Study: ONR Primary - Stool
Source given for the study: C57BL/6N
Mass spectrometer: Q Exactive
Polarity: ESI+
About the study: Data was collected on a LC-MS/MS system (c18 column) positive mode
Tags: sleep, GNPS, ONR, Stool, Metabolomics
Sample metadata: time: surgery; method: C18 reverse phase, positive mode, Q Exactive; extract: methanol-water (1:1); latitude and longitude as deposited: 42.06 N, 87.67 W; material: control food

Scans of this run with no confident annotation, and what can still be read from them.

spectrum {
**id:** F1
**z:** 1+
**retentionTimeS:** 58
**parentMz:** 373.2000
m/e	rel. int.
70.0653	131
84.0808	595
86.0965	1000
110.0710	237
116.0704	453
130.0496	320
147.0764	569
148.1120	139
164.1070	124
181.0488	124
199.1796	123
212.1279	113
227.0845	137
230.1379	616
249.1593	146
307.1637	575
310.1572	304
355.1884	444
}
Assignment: Small ions: 147.0764 C5H11N2O3+, 86.0965 C5H12N+, 84.0808 C5H10N+. No confident formula. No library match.

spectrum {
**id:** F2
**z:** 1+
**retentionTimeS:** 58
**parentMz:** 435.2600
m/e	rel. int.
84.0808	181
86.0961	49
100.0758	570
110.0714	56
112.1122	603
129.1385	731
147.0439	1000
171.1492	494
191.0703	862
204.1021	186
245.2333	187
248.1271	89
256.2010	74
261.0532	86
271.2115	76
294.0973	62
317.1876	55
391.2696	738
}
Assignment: Losses from the precursor: CO2 to 391.2696. Assigned ions: 391.2696 C21H35N4O3+, 191.0703 C11H11O3+, 147.0439 C9H7O2+. Ion C22H35N4O5+, likely [M+H]+ of C22H34N4O5; structure open. Likely class: Cinnamic acids and derivatives.
Structure candidates for C22H34N4O5 [M+H]+, most likely first: NCCCN(CCCCNCCCNC(=O)CC(=O)O)C(=O)C=Cc1ccc(O)cc1 (in silico): 0.09 | O=C(O)CC(=O)NCCCNCCCCNCCCNC(=O)C=Cc1ccc(O)cc1 (in silico): 0.05 | other: 0.86

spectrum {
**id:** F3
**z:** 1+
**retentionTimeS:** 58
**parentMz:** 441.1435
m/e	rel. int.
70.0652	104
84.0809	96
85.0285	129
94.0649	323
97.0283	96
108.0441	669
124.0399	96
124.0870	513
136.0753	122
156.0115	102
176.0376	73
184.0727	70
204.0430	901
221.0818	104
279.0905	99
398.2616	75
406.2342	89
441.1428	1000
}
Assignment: Losses from the precursor: C6H10O5 to 279.0905. [M+H]+ of C18H24N4O7S; best candidate, uncertain: Cc1cc(C)nc(NS(=O)(=O)c2ccc(NC3OC(CO)C(O)C(O)C3O)cc2)n1. Likely class: Benzene and substituted derivatives.
Structure candidates for C18H24N4O7S [M+H]+, most likely first: Cc1cc(C)nc(NS(=O)(=O)c2ccc(NC3OC(CO)C(O)C(O)C3O)cc2)n1: 0.69 | other: 0.31

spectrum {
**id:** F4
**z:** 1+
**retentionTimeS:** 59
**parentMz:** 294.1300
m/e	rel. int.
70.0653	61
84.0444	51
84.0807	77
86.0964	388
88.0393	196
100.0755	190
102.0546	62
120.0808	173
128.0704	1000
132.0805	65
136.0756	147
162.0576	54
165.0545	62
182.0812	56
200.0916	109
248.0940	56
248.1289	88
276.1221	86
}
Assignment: Ranked ion formulas (unconfirmed): C10H20N3O7+ (score 0.58, explains 81%); C11H24N3O2S2+ (score 0.12, explains 73%). Top candidate: [M+H]+ of C10H19N3O7. If C10H20N3O7+: main product ions: 128.0704 C6H10NO2+, 86.0964 C5H12N+. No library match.

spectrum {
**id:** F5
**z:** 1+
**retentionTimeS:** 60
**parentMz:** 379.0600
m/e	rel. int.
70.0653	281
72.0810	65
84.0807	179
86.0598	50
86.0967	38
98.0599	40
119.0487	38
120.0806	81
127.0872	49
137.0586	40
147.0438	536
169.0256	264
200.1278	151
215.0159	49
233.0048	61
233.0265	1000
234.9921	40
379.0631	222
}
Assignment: Small ions: 120.0806 C8H10N+, 84.0807 C5H10N+, 70.0653 C4H8N+. No confident formula. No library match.

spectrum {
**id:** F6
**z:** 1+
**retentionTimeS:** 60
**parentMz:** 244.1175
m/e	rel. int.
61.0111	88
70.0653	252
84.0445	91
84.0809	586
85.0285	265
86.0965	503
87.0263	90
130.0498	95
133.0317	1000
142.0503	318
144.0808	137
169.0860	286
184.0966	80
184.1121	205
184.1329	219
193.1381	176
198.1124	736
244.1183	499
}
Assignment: Losses from the precursor: CH2O2 to 198.1124, C2H5NO2 to 169.0860. Fragment formulas: 198.1124 C10H16NO3+, 142.0503 C6H8NO3+, 86.0965 C5H12N+, 84.0809 C5H10N+. Tentative composition C11H18NO5+. Likely class: Carboxylic acids and derivatives.

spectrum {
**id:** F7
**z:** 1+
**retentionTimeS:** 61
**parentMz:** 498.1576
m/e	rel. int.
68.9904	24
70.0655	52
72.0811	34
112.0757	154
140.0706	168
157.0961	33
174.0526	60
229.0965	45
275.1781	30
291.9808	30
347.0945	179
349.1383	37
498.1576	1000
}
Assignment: Losses from the precursor: C12H20O10 to 174.0526. Fragments: 347.0945 C12H20NaO10+, 174.0526 C8H9NNaO2+, 140.0706 C7H10NO2+, 112.0757 C6H10NO+. Tentative composition C20H29NNaO12+.
Structure candidates for C20H29NO12 [M+Na]+, most likely first: CC(=O)Nc1ccc(OC2OC(CO)C(OC3OC(CO)C(O)C(O)C3O)C(O)C2O)cc1: 0.09 | NC(=O)C(OC1OC(COC2OC(CO)C(O)C(O)C2O)C(O)C(O)C1O)c1ccccc1: 0.07 | CC(=O)Nc1ccc(OC2OC(COC3OC(CO)C(O)C(O)C3O)C(O)C(O)C2O)cc1 (in silico): 0.03 | other: 0.81

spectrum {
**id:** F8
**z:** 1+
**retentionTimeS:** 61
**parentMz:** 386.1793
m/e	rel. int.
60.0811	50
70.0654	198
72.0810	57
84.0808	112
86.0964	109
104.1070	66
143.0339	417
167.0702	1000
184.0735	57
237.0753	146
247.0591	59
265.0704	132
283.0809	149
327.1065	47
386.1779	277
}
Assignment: Small ions: 143.0339 C6H7O4+, 84.0808 C5H10N+, 70.0654 C4H8N+. Ranked ion formulas (unconfirmed): C18H28NO8+ (score 0.23, explains 83%). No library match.

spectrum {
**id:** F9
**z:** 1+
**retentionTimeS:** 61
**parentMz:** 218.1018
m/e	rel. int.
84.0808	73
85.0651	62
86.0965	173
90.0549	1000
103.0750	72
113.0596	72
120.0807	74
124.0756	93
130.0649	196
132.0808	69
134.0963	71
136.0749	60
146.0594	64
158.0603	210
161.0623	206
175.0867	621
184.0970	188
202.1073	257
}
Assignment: Peaks explained: 124.0756 C7H10NO+, 120.0807 C8H10N+, 90.0549 C3H8NO2+, 86.0965 C5H12N+. Tentative composition C9H16NO5+.

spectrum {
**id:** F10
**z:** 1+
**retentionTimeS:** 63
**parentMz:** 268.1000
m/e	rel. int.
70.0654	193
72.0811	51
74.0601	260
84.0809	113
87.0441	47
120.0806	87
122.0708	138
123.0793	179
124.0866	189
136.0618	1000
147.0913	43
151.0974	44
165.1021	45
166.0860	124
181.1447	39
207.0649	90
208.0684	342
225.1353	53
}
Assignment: Small ions: 84.0809 C5H10N+, 74.0601 C3H8NO+, 70.0654 C4H8N+. No confident formula. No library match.

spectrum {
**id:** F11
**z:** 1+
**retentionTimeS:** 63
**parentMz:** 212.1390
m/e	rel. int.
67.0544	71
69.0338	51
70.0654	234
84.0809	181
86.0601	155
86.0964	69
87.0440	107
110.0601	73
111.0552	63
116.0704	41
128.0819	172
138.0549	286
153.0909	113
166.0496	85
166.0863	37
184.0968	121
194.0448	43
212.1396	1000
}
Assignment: Fragments: 138.0549 C7H8NO2+, 128.0819 C5H10N3O+, 84.0809 C5H10N+, 70.0654 C4H8N+. Ion C10H18N3O2+, likely [M+H]+ of C10H17N3O2; structure open.
Structure candidates for C10H17N3O2 [M+H]+, most likely first: C#CCCCOC(=O)CCCN=C(N)N (in silico): 0.12 | other: 0.88

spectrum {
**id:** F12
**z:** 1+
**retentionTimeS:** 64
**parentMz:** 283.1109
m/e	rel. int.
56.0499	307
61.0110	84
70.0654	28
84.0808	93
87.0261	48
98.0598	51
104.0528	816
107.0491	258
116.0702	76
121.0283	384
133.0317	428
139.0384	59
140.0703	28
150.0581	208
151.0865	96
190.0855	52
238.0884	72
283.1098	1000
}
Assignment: Fragment formulas: 133.0317 C5H9O2S+, 121.0283 C7H5O2+, 104.0528 C4H10NS+, 56.0499 C3H6N+. Ion C13H19N2O3S+, likely [M+H]+ of C13H18N2O3S; structure open. Likely class: Carboxylic acids and derivatives.
Structure candidates for C13H18N2O3S [M+H]+, most likely first: N-(benzylcarbamoyl)-methionine, CSCCC(NC(=O)NCc1ccccc1)C(=O)O: 0.14 | CSCCC(NC(=O)Nc1ccc(C)cc1)C(=O)O: 0.14 | CSCCC(NC(=O)Nc1cccc(C)c1)C(=O)O: 0.04 | CSCCC(NC(=O)Nc1ccccc1C)C(=O)O: 0.03 | other: 0.65

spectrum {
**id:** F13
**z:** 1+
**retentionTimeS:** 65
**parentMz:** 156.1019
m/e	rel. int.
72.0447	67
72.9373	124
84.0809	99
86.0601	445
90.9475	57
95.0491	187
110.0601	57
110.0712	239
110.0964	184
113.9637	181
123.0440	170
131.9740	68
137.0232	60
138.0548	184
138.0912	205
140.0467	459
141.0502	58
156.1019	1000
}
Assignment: Losses from the precursor: H2O to 138.0912, CH2O2 to 110.0964, C2H6O to 110.0601. Tentative composition C8H14NO2+. Another ion of the same compound would help confirm this.

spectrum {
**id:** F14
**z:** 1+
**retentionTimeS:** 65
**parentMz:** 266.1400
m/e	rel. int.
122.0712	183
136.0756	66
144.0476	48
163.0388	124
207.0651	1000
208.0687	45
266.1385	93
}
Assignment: Small ions: 136.0756 C8H10NO+, 122.0712 C6H8N3+. No confident formula. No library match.

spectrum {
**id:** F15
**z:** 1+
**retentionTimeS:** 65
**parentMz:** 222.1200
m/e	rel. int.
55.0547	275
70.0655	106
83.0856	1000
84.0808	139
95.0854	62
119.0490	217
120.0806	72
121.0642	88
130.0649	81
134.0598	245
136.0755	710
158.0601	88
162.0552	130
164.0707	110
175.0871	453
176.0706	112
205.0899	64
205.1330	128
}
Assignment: Small ions: 84.0808 C5H10N+, 83.0856 C6H11+, 55.0547 C4H7+. No confident formula. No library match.

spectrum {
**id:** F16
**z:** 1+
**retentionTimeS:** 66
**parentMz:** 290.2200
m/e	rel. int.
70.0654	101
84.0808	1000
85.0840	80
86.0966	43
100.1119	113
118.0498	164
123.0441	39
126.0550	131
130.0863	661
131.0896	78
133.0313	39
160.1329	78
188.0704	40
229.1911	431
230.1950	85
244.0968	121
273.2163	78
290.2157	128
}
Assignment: Small ions: 100.1119 C6H14N+, 84.0808 C5H10N+, 70.0654 C4H8N+. No confident formula. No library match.

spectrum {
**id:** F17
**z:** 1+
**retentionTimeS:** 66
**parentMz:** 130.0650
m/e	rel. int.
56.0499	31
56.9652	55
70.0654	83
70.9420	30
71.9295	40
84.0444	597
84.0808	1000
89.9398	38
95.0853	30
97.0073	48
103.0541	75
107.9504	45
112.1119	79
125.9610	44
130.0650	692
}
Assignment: Tentative composition C9H8N+. May be an in-source fragment. Much of the strong signal is not assigned to this ion.

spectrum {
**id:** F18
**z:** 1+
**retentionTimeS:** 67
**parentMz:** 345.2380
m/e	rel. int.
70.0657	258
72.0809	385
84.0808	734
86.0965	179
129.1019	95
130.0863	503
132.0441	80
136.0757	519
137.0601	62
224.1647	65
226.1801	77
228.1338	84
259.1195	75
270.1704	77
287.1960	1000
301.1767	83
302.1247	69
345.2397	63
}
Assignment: Fragment formulas: 287.1960 C14H27N2O4+, 136.0757 C8H10NO+, 130.0863 C6H12NO2+, 84.0808 C5H10N+, 72.0809 C4H10N+, 70.0657 C4H8N+. Ion C17H33N2O5+, likely [M+H]+ of C17H32N2O5; structure open.
Structure candidates for C17H32N2O5 [M+H]+, most likely first: NCCCCC(NC(=O)CCCCCCCCCC(=O)O)C(=O)O (in silico): 0.18 | other: 0.82

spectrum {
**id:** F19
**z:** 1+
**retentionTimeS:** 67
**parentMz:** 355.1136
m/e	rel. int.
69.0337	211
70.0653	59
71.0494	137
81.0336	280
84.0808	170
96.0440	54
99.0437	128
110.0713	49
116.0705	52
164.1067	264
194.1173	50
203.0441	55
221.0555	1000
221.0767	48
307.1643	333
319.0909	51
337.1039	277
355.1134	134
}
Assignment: Losses from the precursor: H2O to 337.1039. Fragment formulas: 337.1039 C15H17N2O7+, 221.0555 C10H9N2O4+, 81.0336 C5H5O+. Tentative composition C15H19N2O8+.

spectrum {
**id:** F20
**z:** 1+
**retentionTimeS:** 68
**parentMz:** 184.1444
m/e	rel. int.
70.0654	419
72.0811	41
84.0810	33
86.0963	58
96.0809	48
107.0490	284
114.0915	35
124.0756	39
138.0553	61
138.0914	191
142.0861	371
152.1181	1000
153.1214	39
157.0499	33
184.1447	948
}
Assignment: Losses from the precursor: CH4O to 152.1181. Small ions: 152.1181 C8H14N3+, 138.0914 C8H12NO+, 70.0654 C4H8N+. No confident formula. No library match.

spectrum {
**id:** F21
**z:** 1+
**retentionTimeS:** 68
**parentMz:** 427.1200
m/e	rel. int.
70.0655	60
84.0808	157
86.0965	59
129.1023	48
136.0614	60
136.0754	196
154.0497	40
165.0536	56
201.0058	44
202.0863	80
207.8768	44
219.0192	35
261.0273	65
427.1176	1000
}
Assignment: Small ions: 136.0754 C8H10NO+, 84.0808 C5H10N+, 70.0655 C4H8N+. Ranked ion formulas (unconfirmed): C15H19N6O9+ (score 0.11, explains 94%). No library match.

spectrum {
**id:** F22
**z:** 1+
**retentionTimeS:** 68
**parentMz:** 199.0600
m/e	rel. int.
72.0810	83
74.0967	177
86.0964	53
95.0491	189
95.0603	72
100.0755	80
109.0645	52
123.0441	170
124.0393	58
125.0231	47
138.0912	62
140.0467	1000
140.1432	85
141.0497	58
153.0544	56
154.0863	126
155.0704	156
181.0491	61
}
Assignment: Losses from the precursor: CO2 to 155.0704. Main product ions: 181.0491 C9H9O4+, 155.0704 C8H11O3+, 123.0441 C7H7O2+, 95.0491 C6H7O+. [M+H]+ of C9H10O5; best candidate, uncertain: Syringic acid, COc1cc(C(=O)O)cc(OC)c1O. Likely class: Benzene and substituted derivatives.
Structure candidates for C9H10O5 [M+H]+, most likely first: Syringic acid, COc1cc(C(=O)O)cc(OC)c1O: 0.54 | 3-Hydroxy-4,5-dimethoxybenzoic acid, COc1cc(C(=O)O)cc(O)c1OC: 0.05 | other: 0.41

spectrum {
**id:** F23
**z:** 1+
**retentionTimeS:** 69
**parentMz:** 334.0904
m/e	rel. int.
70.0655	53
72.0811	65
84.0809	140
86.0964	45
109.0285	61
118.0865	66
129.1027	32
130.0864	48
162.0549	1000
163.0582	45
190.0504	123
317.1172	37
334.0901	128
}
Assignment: Ion C14H17NNaO7+, likely [M+Na]+ of C14H17NO7; structure open. Another ion of the same compound would help confirm this.

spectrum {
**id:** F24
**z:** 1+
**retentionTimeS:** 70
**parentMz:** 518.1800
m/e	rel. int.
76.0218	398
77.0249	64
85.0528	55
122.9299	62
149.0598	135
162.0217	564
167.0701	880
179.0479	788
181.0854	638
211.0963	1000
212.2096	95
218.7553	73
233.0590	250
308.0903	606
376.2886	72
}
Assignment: Fragment formulas: 308.0903 C10H18N3O6S+, 211.0963 C11H15O4+, 181.0854 C10H13O3+, 179.0479 C5H11N2O3S+, 167.0701 C9H11O3+, 162.0217 C5H8NO3S+. Ion C21H32N3O10S+, likely [M+H]+ of C21H31N3O10S; structure open.
Structure candidates for C21H31N3O10S [M+H]+, most likely first: COc1cc(C(CCO)SCC(NC(=O)CCC(N)C(=O)O)C(=O)NCC(=O)O)cc(OC)c1O (in silico): 0.22 | other: 0.78

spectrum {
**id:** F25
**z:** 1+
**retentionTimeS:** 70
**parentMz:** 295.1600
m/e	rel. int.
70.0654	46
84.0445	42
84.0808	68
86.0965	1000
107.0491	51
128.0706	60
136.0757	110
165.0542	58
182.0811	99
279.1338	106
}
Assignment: Small ions: 136.0757 C8H10NO+, 86.0965 C5H12N+, 84.0808 C5H10N+. No confident formula. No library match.
